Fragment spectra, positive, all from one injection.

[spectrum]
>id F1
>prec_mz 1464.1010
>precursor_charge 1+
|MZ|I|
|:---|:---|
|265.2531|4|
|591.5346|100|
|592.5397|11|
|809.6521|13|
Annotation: Composition C80H157N2O16P2+; not identified further. Another ion of the same compound would help confirm this. Some main peaks are unassigned, so the spectrum may be mixed. It comes off at 15.0 min. Collision energy 30.

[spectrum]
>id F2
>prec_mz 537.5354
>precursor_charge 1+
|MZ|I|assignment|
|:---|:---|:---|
|281.2948|36|C18H37N2+|
|282.2788|100|C18H36NO+|
|283.2825|3||
|299.3058|44|C18H39N2O+|
|537.5325|5|precursor|
Annotation: [M+H]+ of C34H68N2O2; probably N-[2-(hexadecanoylamino)ethyl]hexadecanamide, CCCCCCCCCCCCCCCC(=O)NCCNC(=O)CCCCCCCCCCCCCCC or a near isomer. It comes off at 14.9 min. Collision energy 30.
Ranked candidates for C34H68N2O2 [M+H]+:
N-[2-(hexadecanoylamino)ethyl]hexadecanamide, CCCCCCCCCCCCCCCC(=O)NCCNC(=O)CCCCCCCCCCCCCCC 0.72
2-hexyl-N-[2-(2-hexyldecanoylamino)ethyl]decanamide, CCCCCCCCC(CCCCCC)C(=O)NCCNC(=O)C(CCCCCC)CCCCCCCC 0.04
other 0.24

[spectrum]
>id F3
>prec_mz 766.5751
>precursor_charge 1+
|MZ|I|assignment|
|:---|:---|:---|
|81.0697|34|C6H9+|
|83.0854|67|C6H11+|
|85.1013|34|C6H13+|
|95.0854|59|C7H11+|
|97.1013|48|C7H13+|
|102.1278|26|C6H16N+|
|111.1171|47|C8H15+|
|119.0859|30|C9H11+|
|132.0896|23||
|162.8264|22||
|184.0736|35|C5H15NO4P+|
|276.0115|24||
|281.8226|23||
|358.1496|24||
|360.2611|38||
|361.2694|27||
|363.2904|100|C26H37N+•|
|625.5562|96||
Annotation: Tentative composition C44H81NO7P+. A better scan would help confirm this. It comes off at 15.0 min. Collision energy 30.

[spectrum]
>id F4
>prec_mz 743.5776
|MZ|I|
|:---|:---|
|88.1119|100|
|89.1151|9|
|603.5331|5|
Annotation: Tentative composition C42H81NO7P+. The spectrum may be mixed. It comes off at 14.9 min. Collision energy 30.

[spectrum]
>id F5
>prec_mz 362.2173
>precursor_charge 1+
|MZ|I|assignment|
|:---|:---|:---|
|62.0448|55||
|97.0644|100|C6H9O+|
|99.0440|74|C5H7O2+|
|172.1017|48||
|243.1923|53||
Annotation: Tentative composition C17H32NO7+. A better scan would help confirm this. It comes off at 14.9 min. Collision energy 30.

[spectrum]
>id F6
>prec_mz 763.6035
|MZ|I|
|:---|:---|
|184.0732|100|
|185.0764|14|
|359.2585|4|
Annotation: Probably PC 34:0, C42H84NO8P, as [M+H]+. The selected precursor is its M+1 isotope peak. It comes off at 15.0 min. Collision energy 30.

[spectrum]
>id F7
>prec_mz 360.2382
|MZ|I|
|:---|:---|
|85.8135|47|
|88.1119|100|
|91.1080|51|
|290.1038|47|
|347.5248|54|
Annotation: Tentative composition C18H34NO6+. A better scan would help confirm this. Some main peaks are unassigned, so the spectrum may be mixed. The spectrum may be mixed. It comes off at 14.9 min. Collision energy 30.

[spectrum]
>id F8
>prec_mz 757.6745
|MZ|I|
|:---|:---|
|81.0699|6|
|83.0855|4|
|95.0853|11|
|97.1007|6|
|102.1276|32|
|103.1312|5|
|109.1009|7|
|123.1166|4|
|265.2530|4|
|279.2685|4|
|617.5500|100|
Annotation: Tentative composition C45H90NO7+. The selected precursor is its M+1 isotope peak. It comes off at 14.9 min. Collision energy 30.

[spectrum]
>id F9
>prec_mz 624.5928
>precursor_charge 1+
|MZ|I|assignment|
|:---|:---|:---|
|88.1121|100|C5H14N+|
|132.9006|24||
|250.2525|60|C17H32N+|
|355.9659|22||
Annotation: Tentative composition C39H78NO4+. A better scan would help confirm this. It comes off at 14.9 min. Collision energy 30.

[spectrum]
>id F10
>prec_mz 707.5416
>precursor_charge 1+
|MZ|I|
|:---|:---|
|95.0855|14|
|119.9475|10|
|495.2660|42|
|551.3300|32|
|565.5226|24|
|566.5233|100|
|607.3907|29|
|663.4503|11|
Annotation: Composition C38H77NO8P+; not identified further. The selected precursor is its M+1 isotope peak. It comes off at 14.9 min. Collision energy 30.

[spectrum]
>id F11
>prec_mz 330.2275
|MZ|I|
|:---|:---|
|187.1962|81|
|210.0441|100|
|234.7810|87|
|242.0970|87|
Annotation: Tentative composition C17H32NO5+. A better scan would help confirm this. Some main peaks are unassigned, so the spectrum may be mixed. The spectrum may be mixed. It comes off at 14.9 min. Collision energy 30.

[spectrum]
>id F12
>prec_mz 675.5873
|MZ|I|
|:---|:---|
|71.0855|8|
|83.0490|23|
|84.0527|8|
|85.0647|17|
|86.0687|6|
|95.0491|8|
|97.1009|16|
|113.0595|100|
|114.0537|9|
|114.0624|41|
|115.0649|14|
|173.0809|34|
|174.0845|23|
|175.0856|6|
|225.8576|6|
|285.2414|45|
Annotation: By mass alone: 173.0809 C8H13O4+, 113.0595 C6H9O2+, 97.1009 C7H13+, 95.0491 C6H7O+, 85.0647 C5H9O+, 83.0490 C5H7O+, 71.0855 C5H11+. It comes off at 14.9 min. Collision energy 30.

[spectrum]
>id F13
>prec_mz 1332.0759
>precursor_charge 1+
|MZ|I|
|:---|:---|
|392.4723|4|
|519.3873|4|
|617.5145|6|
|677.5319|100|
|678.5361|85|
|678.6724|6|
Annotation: Tentative composition C78H148NaO14+. Another ion of the same compound would help confirm this. Some main peaks are unassigned, so the spectrum may be mixed. It comes off at 14.9 min. Collision energy 30.

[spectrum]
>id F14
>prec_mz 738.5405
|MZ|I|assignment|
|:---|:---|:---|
|164.0091|81||
|482.2799|36||
|575.5416|82||
|695.4985|100|C38H73NaO7P+ (loss of C2H5N)|
Annotation: Ion C40H78NNaO7P+, likely [M+Na]+ of C40H78NO7P; structure open. A better scan would help confirm this. It comes off at 14.9 min. Collision energy 30.

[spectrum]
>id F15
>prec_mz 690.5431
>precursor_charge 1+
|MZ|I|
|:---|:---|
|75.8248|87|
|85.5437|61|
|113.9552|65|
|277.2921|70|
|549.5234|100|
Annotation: Tentative composition C38H77NO7P+. Some main peaks are unassigned, so the spectrum may be mixed. It comes off at 14.9 min. Collision energy 30.

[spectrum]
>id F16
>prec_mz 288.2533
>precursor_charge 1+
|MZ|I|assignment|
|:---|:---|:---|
|50.1272|17||
|55.1326|17||
|88.0755|47|C4H10NO+|
|106.0858|100|C4H12NO2+|
|227.1986|21||
Annotation: Lauryl diethanolamide, CCCCCCCCCCCC(=O)N(CCO)CCO or a close isomer (C16H33NO3, [M+H]+). Likely class: Fatty Acyls. The spectrum may be mixed. It comes off at 14.9 min. Collision energy 30.
Ranked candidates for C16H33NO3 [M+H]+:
Lauryl diethanolamide, CCCCCCCCCCCC(=O)N(CCO)CCO 0.16
other 0.84

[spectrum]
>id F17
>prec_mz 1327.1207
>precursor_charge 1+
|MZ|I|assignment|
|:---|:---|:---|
|156.8172|21||
|173.0811|100|C8H13O4+|
|564.1603|20||
|692.5142|25||
|1238.7692|25||
Annotation: Ion C78H152NO14+, likely [2M+NH4]+ of C39H74O7; structure open. Another ion of the same compound would help confirm this. It comes off at 14.9 min. Collision energy 30.

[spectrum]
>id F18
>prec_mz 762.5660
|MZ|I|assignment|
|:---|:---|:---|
|184.0732|100|C5H15NO4P+|
Annotation: A weak lead: PC 33:1;O, C41H81NO9P, [M]+. The spectrum may be mixed. It comes off at 15.0 min. Collision energy 30.

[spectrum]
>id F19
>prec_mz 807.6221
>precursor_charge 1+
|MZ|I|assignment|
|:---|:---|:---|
|92.0959|4||
|102.0548|6|C4H8NO2+|
|184.0732|100|C5H15NO4P+|
|296.9410|5||
|591.5703|8|C39H75O3+|
Annotation: Probably PS O-37:1, C43H84NO9P, as [M+NH4]+. A better scan would help confirm this. It comes off at 14.9 min. Collision energy 30.

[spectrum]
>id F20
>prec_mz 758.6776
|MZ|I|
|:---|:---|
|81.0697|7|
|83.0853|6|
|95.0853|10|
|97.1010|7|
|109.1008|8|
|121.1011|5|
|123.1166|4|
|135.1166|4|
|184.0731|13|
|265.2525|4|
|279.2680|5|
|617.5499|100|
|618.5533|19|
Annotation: By mass alone: 109.1008 C8H13+, 97.1010 C7H13+, 95.0853 C7H11+, 83.0853 C6H11+, 81.0697 C6H9+. Formula candidates: C45H93NO5P+ (score 0.21, explains 89%). The spectrum may be mixed. It comes off at 14.9 min. Collision energy 30.

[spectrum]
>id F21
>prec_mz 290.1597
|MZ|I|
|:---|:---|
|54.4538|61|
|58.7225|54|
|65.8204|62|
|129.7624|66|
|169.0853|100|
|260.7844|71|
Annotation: Composition C13H24NO6+; not identified further. A better scan would help confirm this. Some main peaks are unassigned, so the spectrum may be mixed. It comes off at 14.9 min. Collision energy 30.

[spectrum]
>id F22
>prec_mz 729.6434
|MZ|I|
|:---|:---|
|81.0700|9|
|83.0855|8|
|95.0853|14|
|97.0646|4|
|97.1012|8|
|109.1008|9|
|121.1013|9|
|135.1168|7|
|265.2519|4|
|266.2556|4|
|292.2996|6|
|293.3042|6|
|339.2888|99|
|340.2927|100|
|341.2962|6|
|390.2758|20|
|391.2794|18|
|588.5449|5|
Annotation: By mass alone: 135.1168 C10H15+, 121.1013 C9H13+, 109.1008 C8H13+, 97.1012 C7H13+, 95.0853 C7H11+, 83.0855 C6H11+, 81.0700 C6H9+. The spectrum may be mixed. It comes off at 15.0 min. Collision energy 30.

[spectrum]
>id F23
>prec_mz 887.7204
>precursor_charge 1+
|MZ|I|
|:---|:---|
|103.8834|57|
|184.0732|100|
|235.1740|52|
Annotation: Ion C50H100N2O8P+, likely [M+NH4]+ of C50H96NO8P; structure open. Some main peaks are unassigned, so the spectrum may be mixed. It comes off at 14.9 min. Collision energy 30.

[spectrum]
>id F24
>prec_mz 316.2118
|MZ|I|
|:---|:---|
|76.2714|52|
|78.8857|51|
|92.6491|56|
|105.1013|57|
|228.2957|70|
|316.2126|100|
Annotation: Tentative composition C16H30NO5+. A better scan would help confirm this. Some main peaks are unassigned, so the spectrum may be mixed. The spectrum may be mixed. It comes off at 14.9 min. Collision energy 30.

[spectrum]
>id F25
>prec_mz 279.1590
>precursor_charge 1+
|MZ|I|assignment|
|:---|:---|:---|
|57.0702|10|C4H9+|
|71.9892|9||
|101.9880|11||
|112.9570|10||
|149.0231|100|C8H5O3+|
|149.0368|13||
|162.9388|10||
|189.1356|9||
Annotation: Ion C16H23O4+, likely [M+H]+ of C16H22O4; structure open. Likely class: Benzene and substituted derivatives. It comes off at 14.9 min. Collision energy 30.
Ranked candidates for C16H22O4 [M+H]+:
Dibutyl phthalate, CCCCOC(=O)c1ccccc1C(=O)OCCCC 0.30
Diisobutyl phthalate, CC(C)COC(=O)c1ccccc1C(=O)OCC(C)C 0.08
Octyl hydrogen phthalate, CCCCCCCCOC(=O)c1ccccc1C(=O)O 0.07
2-Methyl butyl propyl phthalate, CCCOC(=O)c1ccccc1C(=O)OCC(C)CC 0.03
other 0.52

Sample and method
Sample origin: Caenorhabditis elegans
Instrument: Thermo Orbitrap ID-X Tribrid
Sample metadata: genotype: wild type; material: whole worms (day 1 adults); method: positive mode lipidomics, C18; medium: NGM plates with OP50, 51 mM NaCl; time: day 1 adult; chromatography: Reversed phase; Thermo Accucore Vanquish C18+ UHPLC (100 x 2.1mm, 1.5um)
Study: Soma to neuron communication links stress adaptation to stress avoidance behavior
